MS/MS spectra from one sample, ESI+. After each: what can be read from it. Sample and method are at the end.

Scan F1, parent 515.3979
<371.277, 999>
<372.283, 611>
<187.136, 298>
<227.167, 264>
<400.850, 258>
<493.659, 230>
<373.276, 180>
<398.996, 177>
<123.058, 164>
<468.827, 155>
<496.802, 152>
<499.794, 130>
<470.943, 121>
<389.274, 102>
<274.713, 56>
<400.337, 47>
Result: Ion formula C29H55O7+; adduct and structure open. A better scan would help confirm this. Elutes at 8.2 min.

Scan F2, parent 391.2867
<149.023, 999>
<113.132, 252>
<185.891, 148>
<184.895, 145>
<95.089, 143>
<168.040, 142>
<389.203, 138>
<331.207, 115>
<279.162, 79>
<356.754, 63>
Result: Ion C24H39O4+, likely [M+H]+ of C24H38O4; structure open. Class: Benzene and substituted derivatives. Elutes at 8.4 min.
Candidates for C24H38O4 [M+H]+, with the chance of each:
Dioctyl Phthalate, CCCCCCCCOC(=O)c1ccccc1C(=O)OCCCCCCCC: 6%
bis(3-methylheptan-3-yl) benzene-1,2-dicarboxylate, CCCCC(C)(CC)OC(=O)c1ccccc1C(=O)OC(C)(CC)CCCC: 4%
2-hexadecoxycarbonylbenzoic acid, CCCCCCCCCCCCCCCCOC(=O)c1ccccc1C(=O)O: 4%
other: 86%
Annotated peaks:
113.132 C8H17+
149.023 C8H5O3+
279.162 C16H23O4+ loss of C8H16

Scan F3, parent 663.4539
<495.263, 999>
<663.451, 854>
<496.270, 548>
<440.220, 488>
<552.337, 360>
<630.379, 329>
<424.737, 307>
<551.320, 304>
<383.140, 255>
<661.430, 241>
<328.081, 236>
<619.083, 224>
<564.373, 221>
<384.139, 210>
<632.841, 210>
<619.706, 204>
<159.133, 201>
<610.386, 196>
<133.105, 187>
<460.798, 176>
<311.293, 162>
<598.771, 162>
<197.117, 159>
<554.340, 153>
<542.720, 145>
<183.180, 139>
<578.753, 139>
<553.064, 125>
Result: Ion formula C42H64O4P+; adduct and structure open. A better scan would help confirm this. Much of the strong signal is not assigned to this ion. Elutes at 8.9 min.

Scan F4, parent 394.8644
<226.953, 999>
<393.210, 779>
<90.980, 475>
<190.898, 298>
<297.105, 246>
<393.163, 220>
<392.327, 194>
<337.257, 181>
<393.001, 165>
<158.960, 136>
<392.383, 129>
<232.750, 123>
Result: Likely inorganic or metal-containing ion. Elutes at 9.8 min.

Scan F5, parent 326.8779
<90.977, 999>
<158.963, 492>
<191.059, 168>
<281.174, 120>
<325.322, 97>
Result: Probably not a sample metabolite as such: salt cluster ion, C2H4O4Cl2F3Na3K+. A better scan would help confirm this. Elutes at 9.9 min.

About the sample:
Source: Homo sapiens
Acquired on: maXis
Material: facial skin swab
Clinical group: healthy
Method: C18 reverse phase, ESI positive, maXis
Extract: ethanol-water 1:1
Dataset: Shiseido skin samples
Accession: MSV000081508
